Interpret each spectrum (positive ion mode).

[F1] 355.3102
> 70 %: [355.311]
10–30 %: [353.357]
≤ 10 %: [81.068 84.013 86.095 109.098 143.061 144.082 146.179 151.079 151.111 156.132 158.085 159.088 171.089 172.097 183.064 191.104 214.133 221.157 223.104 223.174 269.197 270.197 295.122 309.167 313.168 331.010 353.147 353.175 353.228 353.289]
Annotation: Ion formula probably C24H39N2+. A better scan would help confirm this. Eluted at 514 s.

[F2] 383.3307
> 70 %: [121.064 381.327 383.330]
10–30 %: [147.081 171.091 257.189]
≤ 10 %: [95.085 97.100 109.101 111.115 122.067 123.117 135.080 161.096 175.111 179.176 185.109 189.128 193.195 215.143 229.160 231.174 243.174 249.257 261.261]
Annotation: Ion formula probably C27H43O+. A better scan would help confirm this. Eluted at 517 s.

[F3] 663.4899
> 70 %: [663.491 [C36H68N2NaO7+ (precursor)]]
10–30 %: [421.268 [C21H38N2NaO5+] 576.459]
≤ 10 %: [123.028 [C3H7O5+] 128.031 [C3H7NNaO3+] 175.030 199.146 208.111 [C15H14N+] 226.185 253.141 [C12H22NaO4+] 263.148 [C12H23O6+] 266.287 281.225 [C21H29+] 283.096 316.208 [C14H31NNaO5+] 316.300 [C22H38N+] 334.237 [C20H32NO3+] 335.230 359.261 [C26H33N+•] 392.283 395.346 [C23H48NaO3+] 421.320 422.270 422.372 [C28H49NNa+] 425.339 [C27H46NaO2+] 519.423 530.449 [C32H61NNaO3+] 577.451 [C32H62N2NaO5+] 578.481 601.484 634.508 645.487 659.630 660.361 660.642 661.461]
Annotation: Ion formula probably C36H68N2NaO7+. A better scan would help confirm this. Eluted at 529 s.
Possible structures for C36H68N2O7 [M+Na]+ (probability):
- CC(C)CCCCCCCCCCCC(=O)OC(CCCCCCCCCCC(C)C)CC(=O)NCC(=O)NC(CO)C(=O)O 32%
- Topostin D (D640), CCCCCCCCCCCCCC(CC(=O)NCC(=O)NC(CO)C(=O)O)OC(=O)CCCCCCCCCCCC(C)C 11%
- not listed 57%

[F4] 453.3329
> 70 %: [187.036 [C9H8NaO3+] 453.334 [C28H46NaO3+ (precursor)]]
10–30 %: [188.039]
≤ 10 %: [205.042]
Annotation: Ion formula probably C28H46NaO3+. Eluted at 526 s.
Possible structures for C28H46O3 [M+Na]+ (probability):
- Cc1c(O)cc2c(c1C=O)OC(C)(CCCC(C)CCCC(C)CCCC(C)C)CC2 11%
- Cc1cc(O)c(C=O)c2c1OC(C)(CCCC(C)CCCC(C)CCCC(C)C)CC2 10%
- CC(=O)c1c(O)ccc2c1OC(C)(CCCC(C)CCCC(C)CCCC(C)C)CC2 6%
- CC(=O)c1cc2c(cc1O)OC(C)(CCCC(C)CCCC(C)CCCC(C)C)CC2 4%
- not listed 69%

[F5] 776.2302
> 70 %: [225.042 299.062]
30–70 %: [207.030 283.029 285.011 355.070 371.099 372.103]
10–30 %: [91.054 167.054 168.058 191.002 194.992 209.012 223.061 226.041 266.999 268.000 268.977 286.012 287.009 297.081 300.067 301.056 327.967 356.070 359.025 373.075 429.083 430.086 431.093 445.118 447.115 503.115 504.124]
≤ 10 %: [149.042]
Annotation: Reads as siloxane background ion. Eluted at 521 s.

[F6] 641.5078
> 70 %: [294.241 [C18H32NO2+]]
30–70 %: [145.060 [C5H9N2O3+] 237.221 [C16H29O+] 312.254]
10–30 %: [106.050 [C3H8NO3+] 238.225 266.247 [C17H32NO+] 295.243 330.258 381.276 399.285 [C21H39N2O5+]]
≤ 10 %: [81.067 107.083 111.076 116.028 121.102 135.119 139.100 149.136 163.072 174.101 193.135 236.151 262.250 284.258 [C17H34NO2+] 285.265 371.289 383.283 400.278 409.240 417.298 623.513 624.504 624.533 638.526 641.506 [C36H69N2O7+ (precursor)]]
Annotation: Ion C36H69N2O7+, likely [M+H]+ of C36H68N2O7; structure open. Likely class: Carboxylic acids and derivatives. Eluted at 529 s.
Possible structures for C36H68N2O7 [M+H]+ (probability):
- CC(C)CCCCCCCCCCCC(=O)OC(CCCCCCCCCCC(C)C)CC(=O)NCC(=O)NC(CO)C(=O)O 13%
- NAGlySer 15:0/16:0, CCCCCCCCCCCCCCC(=O)OC(CCCCCCCC)CCCCCCC(=O)NCC(=O)NC(CO)C(=O)O 11%
- Topostin D (D640), CCCCCCCCCCCCCC(CC(=O)NCC(=O)NC(CO)C(=O)O)OC(=O)CCCCCCCCCCCC(C)C 9%
- not listed 67%

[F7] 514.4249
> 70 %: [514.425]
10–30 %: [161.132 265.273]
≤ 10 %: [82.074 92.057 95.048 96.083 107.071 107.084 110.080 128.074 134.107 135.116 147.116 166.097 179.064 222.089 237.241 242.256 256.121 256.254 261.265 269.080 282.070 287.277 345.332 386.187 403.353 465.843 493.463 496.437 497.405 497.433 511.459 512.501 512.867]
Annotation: Ion formula probably C33H56NO3+. Eluted at 538 s.

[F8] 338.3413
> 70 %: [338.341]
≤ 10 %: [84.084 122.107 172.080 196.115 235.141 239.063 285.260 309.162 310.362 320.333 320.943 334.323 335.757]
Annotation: Ion formula probably C22H44NO+. A better scan would help confirm this. Eluted at 524 s.

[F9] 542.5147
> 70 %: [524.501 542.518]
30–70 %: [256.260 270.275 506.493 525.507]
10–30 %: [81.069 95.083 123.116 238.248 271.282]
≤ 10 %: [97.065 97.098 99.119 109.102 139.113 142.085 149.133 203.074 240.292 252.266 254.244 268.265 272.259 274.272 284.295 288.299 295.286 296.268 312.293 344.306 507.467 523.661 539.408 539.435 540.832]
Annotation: Mass differences fit H2O to 524.501, 2 H2O to 506.493. Small ions: 123.116 C9H15+, 109.102 C8H13+, 97.065 C6H9O+. Eluted at 524 s.

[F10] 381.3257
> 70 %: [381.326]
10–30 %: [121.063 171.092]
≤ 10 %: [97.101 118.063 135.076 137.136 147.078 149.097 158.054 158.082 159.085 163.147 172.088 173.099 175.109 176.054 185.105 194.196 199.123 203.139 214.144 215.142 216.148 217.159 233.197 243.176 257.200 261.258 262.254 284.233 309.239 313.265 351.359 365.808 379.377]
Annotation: Ion formula probably C26H41N2+. A better scan would help confirm this. Eluted at 517 s.

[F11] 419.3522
> 70 %: [153.053 [C8H9O3+]]
30–70 %: [419.349 [C27H47O3+ (precursor)]]
10–30 %: [125.057 154.061]
≤ 10 %: [99.013 126.063 127.072 141.067 155.079 161.124 168.073 279.210]
Annotation: Ion C27H47O3+, likely [M+H]+ of C27H46O3; structure open. A better scan would help confirm this. Eluted at 516 s.

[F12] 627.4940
> 70 %: [294.243 [C18H32NO2+]]
30–70 %: [237.220 [C16H29O+]]
10–30 %: [81.071 [C6H9+] 106.048 116.030 145.062 163.071 [C5H11N2O4+] 237.248 238.221 266.249 [C17H32NO+] 312.250 [C18H34NO3+] 316.238 [C21H32O2+•] 381.265 399.287 609.485 [C35H65N2O6+]]
≤ 10 %: [83.086 [C6H11+] 117.072 121.097 [C4H13N2O2+] 147.115 163.146 167.145 182.165 211.205 [C14H27O+] 215.181 219.215 237.282 241.271 249.221 [C17H29O+] 266.224 268.256 338.274 354.325 382.282 410.978 417.295 [C21H41N2O6+] 610.483]
Annotation: [M+H]+ of C35H66N2O7; probably NAGlySer 14:0/16:0, CCCCCCCCCCCCCC(=O)OC(CCCCCCCC)CCCCCCC(=O)NCC(=O)NC(CO)C(=O)O or a near isomer. Likely class: Carboxylic acids and derivatives. Eluted at 519 s.
Possible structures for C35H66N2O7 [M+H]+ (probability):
- NAGlySer 14:0/16:0, CCCCCCCCCCCCCC(=O)OC(CCCCCCCC)CCCCCCC(=O)NCC(=O)NC(CO)C(=O)O 45%
- CCCCCCCCCCCCCCCCCCCC(=O)OC(CCC)CCCCCC(=O)NCC(=O)NC(CO)C(=O)O 5%
- CCCCCCCCCCCCCCCCCCC(=O)OC(CCCC)CCCCCC(=O)NCC(=O)NC(CO)C(=O)O 4%
- CCCCCCCCCCCC(CCCCCCCC(=O)NCC(=O)NC(CO)C(=O)O)OC(=O)CCCCCCCCC 3%
- not listed 43%

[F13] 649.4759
> 70 %: [649.477 [C35H66N2NaO7+ (precursor)]]
10–30 %: [264.268 [C18H34N+] 266.286 421.263 [C21H38N2NaO5+] 562.440 [C32H61NNaO5+]]
≤ 10 %: [128.031 [C3H7NNaO3+] 130.033 150.137 161.132 [C12H17+] 189.156 201.136 [C11H18N2Na+] 240.114 [C16H16O2+•] 240.999 252.258 253.275 265.271 277.976 278.269 280.199 282.281 301.166 305.217 [C16H30N2NaO2+] 321.216 321.243 [C20H33O3+] 334.343 [C21H45NNa+] 354.304 366.362 373.302 403.249 448.380 608.411 613.388 631.585 632.637 646.428 647.442]
Annotation: Ion formula probably C35H66N2NaO7+. Another ion of the same compound would help confirm this. Eluted at 520 s.

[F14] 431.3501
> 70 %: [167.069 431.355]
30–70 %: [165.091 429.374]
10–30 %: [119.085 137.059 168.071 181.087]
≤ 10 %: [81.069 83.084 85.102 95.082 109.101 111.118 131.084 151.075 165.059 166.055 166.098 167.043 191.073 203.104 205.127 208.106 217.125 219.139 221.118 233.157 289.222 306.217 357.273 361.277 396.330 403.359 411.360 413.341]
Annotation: Small ions: 119.085 C9H11+, 109.101 C8H13+, 81.069 C6H9+. Eluted at 528 s.

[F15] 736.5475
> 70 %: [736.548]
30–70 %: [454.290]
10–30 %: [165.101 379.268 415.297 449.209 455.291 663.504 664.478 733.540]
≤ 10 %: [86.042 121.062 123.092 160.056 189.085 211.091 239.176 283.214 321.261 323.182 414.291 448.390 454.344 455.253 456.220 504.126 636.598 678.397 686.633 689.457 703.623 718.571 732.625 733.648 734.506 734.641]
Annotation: Ion formula probably C46H74NO6+. A better scan would help confirm this. Eluted at 529 s.

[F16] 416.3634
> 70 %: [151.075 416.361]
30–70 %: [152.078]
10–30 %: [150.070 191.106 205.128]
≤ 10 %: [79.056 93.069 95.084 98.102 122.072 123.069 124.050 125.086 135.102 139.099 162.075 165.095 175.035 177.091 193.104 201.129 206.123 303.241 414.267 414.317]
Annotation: Small ions: 135.102 C6H15O3+, 95.084 C7H11+, 93.069 C7H9+. Eluted at 544 s.

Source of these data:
Source: Homo sapiens
Instrument: maXis
Extract: methanol-water (1:1)
Clinical group: healthy
Method: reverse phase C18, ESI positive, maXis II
Material: feces
Dataset: twin study
